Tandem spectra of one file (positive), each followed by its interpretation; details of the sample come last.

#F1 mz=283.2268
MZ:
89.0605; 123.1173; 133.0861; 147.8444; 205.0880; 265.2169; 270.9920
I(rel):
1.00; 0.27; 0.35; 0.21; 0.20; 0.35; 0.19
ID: Ion C17H31O3+, likely [M+H]+ of C17H30O3; structure open. The spectrum may be mixed. tR 41 s. Energy setting: 25.
Assigned peaks: 123.1173: C9H15+; 265.2169: C17H29O2+ loss of H2O

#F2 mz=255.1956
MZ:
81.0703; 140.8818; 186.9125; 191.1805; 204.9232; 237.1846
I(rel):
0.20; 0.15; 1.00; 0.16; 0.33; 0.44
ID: Ion formula probably C15H27O3+. This scan alone may not settle the call. Some main peaks are unassigned, so the spectrum may be mixed. The spectrum may be mixed. tR 41 s. Energy setting: 25.

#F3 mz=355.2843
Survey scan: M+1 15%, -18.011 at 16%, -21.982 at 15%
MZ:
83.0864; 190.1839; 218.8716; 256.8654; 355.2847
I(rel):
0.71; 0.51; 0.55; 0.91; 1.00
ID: Ion formula probably C21H39O4+. This scan alone may not settle the call. Some main peaks are unassigned, so the spectrum may be mixed. tR 43 s. Energy setting: 25.

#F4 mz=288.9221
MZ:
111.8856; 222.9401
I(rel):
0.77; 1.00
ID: Reads as inorganic or metal-containing ion. This scan alone may not settle the call. tR 44 s. Energy setting: 25.

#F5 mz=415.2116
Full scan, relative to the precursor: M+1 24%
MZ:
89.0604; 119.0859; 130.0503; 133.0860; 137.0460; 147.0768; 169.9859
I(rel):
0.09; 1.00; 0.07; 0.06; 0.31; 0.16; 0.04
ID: Ion formula probably C24H31O6+. tR 45 s. Energy setting: 25.
Chance of each structure: Schizandrin, COc1cc2c(c(OC)c1OC)-c1c(cc(OC)c(OC)c1OC)CC(C)(O)C(C)C2 as [M+H-H2O]+, p=31%; Dimethyldibenzylidene sorbitol, Cc1ccc(C2OC3COC(c4ccc(C)c(C)c4)OC3C(C(O)CO)O2)cc1C as [M+H]+, p=5%; none of these, p=64%
Assigned peaks: 119.0859: C9H11+; 137.0460: C4H9O5+

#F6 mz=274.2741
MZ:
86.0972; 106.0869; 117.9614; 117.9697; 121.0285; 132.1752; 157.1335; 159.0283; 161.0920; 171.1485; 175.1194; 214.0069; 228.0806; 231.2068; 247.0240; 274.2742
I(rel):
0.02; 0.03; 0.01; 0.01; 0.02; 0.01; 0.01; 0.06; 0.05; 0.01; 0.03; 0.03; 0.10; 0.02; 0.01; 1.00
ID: Ion formula probably C16H36NO2+. This scan alone may not settle the call. tR 45 s. Energy setting: 25.

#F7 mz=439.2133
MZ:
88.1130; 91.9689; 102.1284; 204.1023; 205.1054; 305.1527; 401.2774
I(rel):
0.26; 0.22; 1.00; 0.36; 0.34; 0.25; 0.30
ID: Small ions: 102.1284 C6H16N+, 88.1130 C5H14N+. tR 45 s. Energy setting: 25.

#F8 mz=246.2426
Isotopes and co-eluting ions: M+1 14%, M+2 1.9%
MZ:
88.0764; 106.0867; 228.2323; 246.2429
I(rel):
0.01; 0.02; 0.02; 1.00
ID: Composition C14H32NO2+; not identified further. tR 51 s. Energy setting: 25.

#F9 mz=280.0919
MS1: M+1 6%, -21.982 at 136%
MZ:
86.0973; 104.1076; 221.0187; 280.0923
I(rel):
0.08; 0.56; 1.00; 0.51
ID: C8H20NO6P, seen as [M+Na]+; assigned to Glycero-3-phosphocholine, C[N+](C)(C)CCOP(=O)([O-])OCC(O)CO. tR 52 s. Energy setting: 25.

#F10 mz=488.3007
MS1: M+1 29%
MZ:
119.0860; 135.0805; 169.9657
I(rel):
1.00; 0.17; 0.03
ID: Ion formula probably C28H42NO6+. tR 56 s. Energy setting: 25.
Assigned peaks: 119.0860: C9H11+; 135.0805: C9H11O+

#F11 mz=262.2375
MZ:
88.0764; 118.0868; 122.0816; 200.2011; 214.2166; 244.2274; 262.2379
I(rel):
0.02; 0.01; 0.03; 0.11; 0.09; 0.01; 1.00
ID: Tentatively 2-[2-(2-hydroxyethoxy)ethyl-octylamino]ethanol, CCCCCCCCN(CCO)CCOCCO (C14H31NO3, [M+H]+). This scan alone may not settle the call. tR 57 s. Energy setting: 25.
Chance of each structure for C14H31NO3 [M+H]+: 2-[2-(2-hydroxyethoxy)ethyl-octylamino]ethanol, CCCCCCCCN(CCO)CCOCCO, p=59%; none of these, p=41%
Assigned peaks: 88.0764: C4H10NO+; 118.0868: C5H12NO2+; 122.0816: C4H12NO3+; 200.2011: C12H26NO+ loss of C2H6O2; 262.2379: C14H32NO3+ (precursor)

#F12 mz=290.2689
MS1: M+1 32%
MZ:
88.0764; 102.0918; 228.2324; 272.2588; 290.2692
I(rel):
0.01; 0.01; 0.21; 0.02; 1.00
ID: Ion C16H36NO3+, likely [M+H]+ of C16H35NO3; structure open. tR 59 s. Energy setting: 25.
Chance of each structure for C16H35NO3 [M+H]+: N,N-bis(2-hydroxyethyl)dodecan-1-amine oxide, CCCCCCCCCCCC[N+]([O-])(CCO)CCO, p=23%; 2-[decyl-[2-(2-hydroxyethoxy)ethyl]amino]ethanol, CCCCCCCCCCN(CCO)CCOCCO, p=21%; 1-[bis(2-hydroxyethyl)amino]dodecan-2-ol, CCCCCCCCCCC(O)CN(CCO)CCO, p=5%; none of these, p=51%
Assigned peaks: 88.0764: C4H10NO+; 228.2324: C14H30NO+ loss of C2H6O2; 290.2692: C16H36NO3+ (precursor)

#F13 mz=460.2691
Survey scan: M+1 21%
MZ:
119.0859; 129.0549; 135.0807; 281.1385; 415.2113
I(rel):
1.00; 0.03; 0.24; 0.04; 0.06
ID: Small ions: 135.0807 C9H11O+, 119.0859 C9H11+. tR 64 s. Energy setting: 25.

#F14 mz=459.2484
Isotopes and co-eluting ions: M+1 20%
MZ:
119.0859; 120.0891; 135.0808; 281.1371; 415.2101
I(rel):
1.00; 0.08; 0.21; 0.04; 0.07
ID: Ranked ion formulas (unconfirmed): C21H41NaO7P+ (70% of fragment height). If right, neutral C21H41O7P, [M+Na]+. Assuming C21H41NaO7P+: fragment formulas: 135.0808 C9H11O+, 119.0859 C9H11+. tR 65 s. Energy setting: 25.

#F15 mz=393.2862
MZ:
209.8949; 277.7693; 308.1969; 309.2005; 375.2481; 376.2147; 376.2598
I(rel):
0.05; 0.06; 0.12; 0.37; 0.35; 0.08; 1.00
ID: Ion formula probably C21H37N4O3+. tR 66 s. Energy setting: 25.

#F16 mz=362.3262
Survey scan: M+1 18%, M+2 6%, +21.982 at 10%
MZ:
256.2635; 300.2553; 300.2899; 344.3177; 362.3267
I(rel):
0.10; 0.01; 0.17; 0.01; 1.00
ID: Composition C20H44NO4+; not identified further. tR 66 s. Energy setting: 25.

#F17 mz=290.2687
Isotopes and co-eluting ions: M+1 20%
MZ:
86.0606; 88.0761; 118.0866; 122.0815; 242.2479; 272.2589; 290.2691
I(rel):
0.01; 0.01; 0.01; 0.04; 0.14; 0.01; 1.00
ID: Ion C16H36NO3+, likely [M+H]+ of C16H35NO3; structure open. tR 66 s. Energy setting: 25.

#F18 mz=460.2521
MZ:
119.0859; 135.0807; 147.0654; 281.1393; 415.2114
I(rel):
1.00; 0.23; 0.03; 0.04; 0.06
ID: Small ions: 135.0807 C9H11O+, 119.0859 C9H11+. The spectrum may be mixed. tR 67 s. Energy setting: 25.

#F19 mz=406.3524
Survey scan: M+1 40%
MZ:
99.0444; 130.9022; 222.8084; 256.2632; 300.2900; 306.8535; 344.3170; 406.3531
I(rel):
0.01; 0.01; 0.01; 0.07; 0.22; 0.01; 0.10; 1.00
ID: Ion C22H48NO5+, likely [M+H]+ of C22H47NO5; structure open. tR 67 s. Energy setting: 25.

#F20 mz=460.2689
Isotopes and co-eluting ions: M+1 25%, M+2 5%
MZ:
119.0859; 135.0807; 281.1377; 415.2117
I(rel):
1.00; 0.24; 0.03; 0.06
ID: Small ions: 135.0807 C9H11O+, 119.0859 C9H11+. tR 71 s. Energy setting: 25.

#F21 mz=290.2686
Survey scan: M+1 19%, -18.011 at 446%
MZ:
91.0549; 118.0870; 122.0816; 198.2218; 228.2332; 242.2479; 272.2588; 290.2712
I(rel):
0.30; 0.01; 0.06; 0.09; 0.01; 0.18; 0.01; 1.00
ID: Ion C16H36NO3+, likely [M+H]+ of C16H35NO3; structure open. Class: Organonitrogen compounds. This scan alone may not settle the call. tR 74 s. Energy setting: 25.
Chance of each structure for C16H35NO3 [M+H]+: N,N-bis(2-hydroxyethyl)dodecan-1-amine oxide, CCCCCCCCCCCC[N+]([O-])(CCO)CCO, p=42%; none of these, p=58%
Assigned peaks: 91.0549: C7H7+; 122.0816: C4H12NO3+; 198.2218: C13H28N+ loss of C3H8O3; 228.2332: C14H30NO+ loss of C2H6O2; 290.2712: C16H36NO3+ (precursor)

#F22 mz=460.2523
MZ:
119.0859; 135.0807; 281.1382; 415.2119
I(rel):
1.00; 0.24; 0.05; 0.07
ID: Ranked ion formulas (unconfirmed): C20H39NNaO9+ (77% of fragment height). If right, neutral C20H39NO9, [M+Na]+. Assuming C20H39NNaO9+: assigned ions: 281.1382 C13H22NaO5+, 135.0807 C9H11O+, 119.0859 C9H11+. The spectrum may be mixed. tR 74 s. Energy setting: 25.

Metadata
Organism: Homo sapiens
Instrument: Thermo Q Exactive Orbitrap
Sample: a blank or control run
Method: positive ion mode
Material: renal cancer cells
Genotype: control shRNA (shNC)
Medium: DMEM with 10% fetal bovine serum
Strain: RCC4
Extract: methanol-chloroform lipid extraction
Title: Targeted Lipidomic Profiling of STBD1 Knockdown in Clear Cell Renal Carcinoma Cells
